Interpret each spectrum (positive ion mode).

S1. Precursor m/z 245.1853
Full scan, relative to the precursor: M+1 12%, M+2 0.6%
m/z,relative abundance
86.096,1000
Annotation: Tentatively H-Leu-Ile-OH, CCC(C)C(NC(=O)C(N)CC(C)C)C(=O)O or a related isomer (C12H24N2O3, [M+H]+). It comes off at 13.2 min.
Chance of each structure for C12H24N2O3 [M+H]+: Isoleucylisoleucine, CCC(C)C(N)C(=O)NC(C(=O)O)C(C)CC 0.06; Leucylleucine, CC(C)CC(N)C(=O)NC(CC(C)C)C(=O)O 0.05; H-Leu-Ile-OH, CCC(C)C(NC(=O)C(N)CC(C)C)C(=O)O 0.05; H-Ile-Leu-OH, CCC(C)C(N)C(=O)NC(CC(C)C)C(=O)O 0.04; none of these 0.80

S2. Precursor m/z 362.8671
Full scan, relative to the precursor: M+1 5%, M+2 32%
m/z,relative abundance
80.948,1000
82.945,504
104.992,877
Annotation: Likely inorganic or metal-containing ion. It comes off at 15.3 min.

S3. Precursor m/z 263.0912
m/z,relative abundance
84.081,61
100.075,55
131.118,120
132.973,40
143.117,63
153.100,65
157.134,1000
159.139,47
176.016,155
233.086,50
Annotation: Small ions: 131.118 C6H15N2O+, 84.081 C5H10N+. No confident formula. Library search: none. The spectrum may be mixed. It comes off at 16.3 min.

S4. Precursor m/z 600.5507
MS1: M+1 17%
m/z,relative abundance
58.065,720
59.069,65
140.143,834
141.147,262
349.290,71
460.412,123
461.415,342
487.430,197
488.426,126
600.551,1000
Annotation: Tentative composition C35H67N8+. What was isolated is the M+1 isotope of that ion. It comes off at 13.0 min.

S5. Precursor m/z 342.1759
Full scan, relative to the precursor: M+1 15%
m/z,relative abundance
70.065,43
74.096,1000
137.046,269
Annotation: Small ions: 137.046 C5H5N4O+, 74.096 C4H12N+. Candidate ion formulas, none certain: C14H24N5O5+, score 0.79. Top candidate: [M+H]+ of C14H23N5O5. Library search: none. It comes off at 13.3 min.

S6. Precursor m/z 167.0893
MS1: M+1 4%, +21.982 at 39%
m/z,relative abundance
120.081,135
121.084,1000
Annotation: Neutral losses: CH2O2 to 121.084. Composition C9H12NO2+; not identified further. What was isolated is the M+1 isotope of that ion. It comes off at 14.2 min.

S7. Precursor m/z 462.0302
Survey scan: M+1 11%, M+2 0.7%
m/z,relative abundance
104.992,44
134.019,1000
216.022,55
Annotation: Candidate ion formulas, none certain: C11H18N3O13P2+, score 0.73. Top candidate: [M+H]+ of C11H17N3O13P2. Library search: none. It comes off at 17.5 min.

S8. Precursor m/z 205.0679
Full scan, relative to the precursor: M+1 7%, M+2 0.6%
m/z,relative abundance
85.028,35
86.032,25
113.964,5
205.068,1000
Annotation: Likely Mannitol, OCC(O)C(O)C(O)C(O)CO or a close isomer (C6H14O6, [M+Na]+). This scan alone may not settle the call. It comes off at 15.7 min.
Chance of each structure for C6H14O6 [M+Na]+: Mannitol, OCC(O)C(O)C(O)C(O)CO 0.77; none of these 0.23

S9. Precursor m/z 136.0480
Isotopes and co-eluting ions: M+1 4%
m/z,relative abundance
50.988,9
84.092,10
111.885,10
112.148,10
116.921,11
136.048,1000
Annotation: Tentative composition C4H7N3NaO+. This ion alone may not settle the call. It comes off at 17.1 min.

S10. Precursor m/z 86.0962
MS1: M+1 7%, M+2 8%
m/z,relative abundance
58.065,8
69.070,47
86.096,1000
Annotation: Neutral losses: NH3 to 69.070, C2H4 to 58.065. C5H12N+; most likely C5H11N as [M+H]+. No structure assigned. It comes off at 13.4 min.
Chance of each structure for C5H11N [M+H]+: Piperidine, C1CCNCC1 0.36; none of these 0.64

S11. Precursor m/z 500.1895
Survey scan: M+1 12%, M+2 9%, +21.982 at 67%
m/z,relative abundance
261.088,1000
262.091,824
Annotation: Tentative composition C16H36N4NaO8S2+. What was isolated is the M+1 isotope of that ion. It comes off at 16.3 min.

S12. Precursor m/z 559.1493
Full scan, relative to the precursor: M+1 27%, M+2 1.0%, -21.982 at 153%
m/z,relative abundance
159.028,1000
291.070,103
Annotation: Composition C20H24N8NaO10+; not identified further. It comes off at 13.7 min.
Chance of each structure for C10H12N4O5 [2M+Na]+: Inosine, O=c1nc[nH]c2c1ncn2C1OC(CO)C(O)C1O 0.30; none of these 0.70

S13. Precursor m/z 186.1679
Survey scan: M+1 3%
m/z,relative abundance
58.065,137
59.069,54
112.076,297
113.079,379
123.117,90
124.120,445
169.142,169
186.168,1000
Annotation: Neutral losses: NH3 to 169.142. Composition C10H21N2O+; not identified further. What was isolated is the M+1 isotope of that ion. It comes off at 13.5 min.

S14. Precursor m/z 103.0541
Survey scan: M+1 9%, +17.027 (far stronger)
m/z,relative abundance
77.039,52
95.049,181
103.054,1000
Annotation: Composition C8H7+; not identified further. It comes off at 14.2 min.

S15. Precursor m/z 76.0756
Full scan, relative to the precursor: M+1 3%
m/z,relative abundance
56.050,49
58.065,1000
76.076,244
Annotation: Neutral losses: H2O to 58.065. [M+H]+ of C3H9NO, probably N-Methylethanolamine, CNCCO. It comes off at 14.2 min.
Chance of each structure for C3H9NO [M+H]+: N-Methylethanolamine, CNCCO 0.74; Trimethylamine N-oxide, C[N+](C)(C)[O-] 0.04; none of these 0.22

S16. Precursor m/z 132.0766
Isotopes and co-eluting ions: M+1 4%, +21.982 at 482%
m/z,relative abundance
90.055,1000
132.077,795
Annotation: [M+H]+ of C4H9N3O2, probably Creatine, CN(CC(=O)O)C(=N)N. It comes off at 17.2 min.
Chance of each structure for C4H9N3O2 [M+H]+: Creatine, CN(CC(=O)O)C(=N)N 0.85; none of these 0.15

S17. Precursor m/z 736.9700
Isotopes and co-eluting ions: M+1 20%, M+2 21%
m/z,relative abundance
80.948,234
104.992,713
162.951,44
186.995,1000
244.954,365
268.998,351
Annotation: Probably not a sample metabolite as such: salt cluster ion, C16H24O16ClNa10+. It comes off at 16.0 min.

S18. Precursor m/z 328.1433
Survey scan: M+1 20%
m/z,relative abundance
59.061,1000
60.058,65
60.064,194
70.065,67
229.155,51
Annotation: Small ions: 70.065 C4H8N+, 59.061 C2H7N2+. Candidate ion formulas, none certain: C21H18N3O+, score 0.83. Top candidate: [M+H]+ of C21H17N3O. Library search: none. It comes off at 13.6 min.

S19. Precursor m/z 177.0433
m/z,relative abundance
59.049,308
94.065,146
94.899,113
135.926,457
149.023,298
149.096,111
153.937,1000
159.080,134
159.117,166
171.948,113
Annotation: Small ions: 94.065 C6H8N+, 59.049 C3H7O+. No confident formula. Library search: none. It comes off at 13.5 min.

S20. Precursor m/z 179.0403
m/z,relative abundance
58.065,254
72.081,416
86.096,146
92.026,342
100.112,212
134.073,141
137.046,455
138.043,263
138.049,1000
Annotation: No confident formula. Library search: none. It comes off at 13.6 min.

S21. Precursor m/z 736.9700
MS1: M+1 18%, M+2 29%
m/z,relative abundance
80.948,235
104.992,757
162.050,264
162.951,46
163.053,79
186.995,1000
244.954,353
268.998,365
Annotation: Probably not a sample metabolite as such: salt cluster ion, C16H24O16ClNa10+. It comes off at 15.5 min.

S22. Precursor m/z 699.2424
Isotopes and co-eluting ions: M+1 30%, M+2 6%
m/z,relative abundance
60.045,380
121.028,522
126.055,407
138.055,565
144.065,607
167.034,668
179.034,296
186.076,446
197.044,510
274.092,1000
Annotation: Tentative composition C27H43N2O19+. It comes off at 14.5 min.

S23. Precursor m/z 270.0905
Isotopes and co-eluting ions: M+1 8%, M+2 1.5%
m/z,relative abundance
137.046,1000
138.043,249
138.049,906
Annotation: Neutral losses: C5H8O4 to 138.049. Tentatively Inosine, O=c1nc[nH]c2c1ncn2C1OC(CO)C(O)C1O (C10H12N4O5, [M+H]+). What was isolated is the M+1 isotope of that ion. It comes off at 13.6 min.

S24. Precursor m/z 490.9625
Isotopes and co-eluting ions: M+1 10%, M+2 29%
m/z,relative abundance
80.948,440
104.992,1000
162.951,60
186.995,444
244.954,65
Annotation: Probably not a sample metabolite as such: salt cluster ion, C10H15O10ClNa7+. It comes off at 15.9 min.

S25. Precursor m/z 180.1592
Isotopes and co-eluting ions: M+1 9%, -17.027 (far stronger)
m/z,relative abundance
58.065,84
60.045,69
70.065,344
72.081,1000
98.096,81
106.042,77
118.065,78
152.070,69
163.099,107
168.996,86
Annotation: No confident formula. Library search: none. It comes off at 14.3 min.

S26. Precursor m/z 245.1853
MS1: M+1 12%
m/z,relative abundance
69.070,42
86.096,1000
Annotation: Tentatively H-Leu-Ile-OH, CCC(C)C(NC(=O)C(N)CC(C)C)C(=O)O or a related isomer (C12H24N2O3, [M+H]+). Likely class: Carboxylic acids and derivatives. It comes off at 13.5 min.
Chance of each structure for C12H24N2O3 [M+H]+: Isoleucylisoleucine, CCC(C)C(N)C(=O)NC(C(=O)O)C(C)CC 0.06; Leucylleucine, CC(C)CC(N)C(=O)NC(CC(C)C)C(=O)O 0.05; H-Leu-Ile-OH, CCC(C)C(NC(=O)C(N)CC(C)C)C(=O)O 0.05; H-Ile-Leu-OH, CCC(C)C(N)C(=O)NC(CC(C)C)C(=O)O 0.04; none of these 0.80

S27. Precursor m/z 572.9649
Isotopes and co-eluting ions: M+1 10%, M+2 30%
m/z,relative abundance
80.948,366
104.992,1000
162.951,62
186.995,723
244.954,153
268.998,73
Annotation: Probably not a sample metabolite as such: salt cluster ion, C12H18O12ClNa8+. It comes off at 15.9 min.

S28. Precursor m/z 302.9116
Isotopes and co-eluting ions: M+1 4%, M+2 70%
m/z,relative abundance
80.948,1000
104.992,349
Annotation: Likely inorganic or metal-containing ion. It comes off at 15.3 min.

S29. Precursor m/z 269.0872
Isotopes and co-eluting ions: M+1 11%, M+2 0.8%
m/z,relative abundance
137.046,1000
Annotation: Neutral losses: C5H8O4 to 137.046. [M+H]+ of C10H12N4O5, probably Inosine, O=c1nc[nH]c2c1ncn2C1OC(CO)C(O)C1O. Likely class: Purine nucleosides. It comes off at 13.5 min.
Chance of each structure for C10H12N4O5 [M+H]+: Inosine, O=c1nc[nH]c2c1ncn2C1OC(CO)C(O)C1O 0.74; Allopurinol riboside, OCC1OC(n2ncc3c(O)ncnc32)C(O)C1O 0.10; none of these 0.16

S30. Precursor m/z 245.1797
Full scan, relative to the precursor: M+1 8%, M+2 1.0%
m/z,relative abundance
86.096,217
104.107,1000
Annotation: Small ions: 86.096 C5H12N+. Often a marker: 86.096 (leucine or isoleucine immonium); isomers are possible. No confident formula. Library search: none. It comes off at 13.8 min.

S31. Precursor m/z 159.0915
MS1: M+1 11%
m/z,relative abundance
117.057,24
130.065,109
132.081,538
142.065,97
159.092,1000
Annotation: Neutral losses: NH3 to 142.065, HCN to 132.081. C10H11N2+; most likely C10H10N2 as [M+H]+. No structure assigned. It comes off at 14.2 min.
Chance of each structure for C10H10N2 [M+H]+: 1,2,3,4-tetrahydropyrrolo[2,3-b]indole, c1ccc2c3c([nH]c2c1)NCC3 0.15; none of these 0.85

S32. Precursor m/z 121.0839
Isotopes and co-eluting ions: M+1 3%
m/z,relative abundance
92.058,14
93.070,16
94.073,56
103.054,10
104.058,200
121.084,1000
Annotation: Neutral losses: NH3 to 104.058, HCN to 94.073. Composition C8H10N+; not identified further. What was isolated is the M+1 isotope of that ion. It comes off at 14.2 min.

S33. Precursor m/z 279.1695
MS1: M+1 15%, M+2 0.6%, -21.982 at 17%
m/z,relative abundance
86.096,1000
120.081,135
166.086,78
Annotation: Tentatively H-Leu-Phe-OH, CC(C)CC(N)C(=O)NC(Cc1ccccc1)C(=O)O or a related isomer (C15H22N2O3, [M+H]+). It comes off at 13.0 min.
Chance of each structure for C15H22N2O3 [M+H]+: H-Leu-Phe-OH, CC(C)CC(N)C(=O)NC(Cc1ccccc1)C(=O)O 0.53; H-Ile-Phe, CCC(C)C(N)C(=O)NC(Cc1ccccc1)C(=O)O 0.06; none of these 0.41

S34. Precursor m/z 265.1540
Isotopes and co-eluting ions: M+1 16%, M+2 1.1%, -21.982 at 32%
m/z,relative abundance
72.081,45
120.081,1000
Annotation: Tentatively Phenylalanylvaline, CC(C)C(NC(=O)C(N)Cc1ccccc1)C(=O)O or a related isomer (C14H20N2O3, [M+H]+). It comes off at 13.1 min.
Chance of each structure for C14H20N2O3 [M+H]+: Phenylalanylvaline, CC(C)C(NC(=O)C(N)Cc1ccccc1)C(=O)O 0.49; CC(C)(C)OC(=O)NC(Cc1ccccc1)C(N)=O 0.03; none of these 0.48

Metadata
Organism: Mus musculus
Acquired on: Thermo Exactive Plus Orbitrap
Method: HILIC, positive mode
Treatment: cystine starvation
Genotype: wild type
Time: 9 h
Material: bone marrow-derived macrophages
Sample: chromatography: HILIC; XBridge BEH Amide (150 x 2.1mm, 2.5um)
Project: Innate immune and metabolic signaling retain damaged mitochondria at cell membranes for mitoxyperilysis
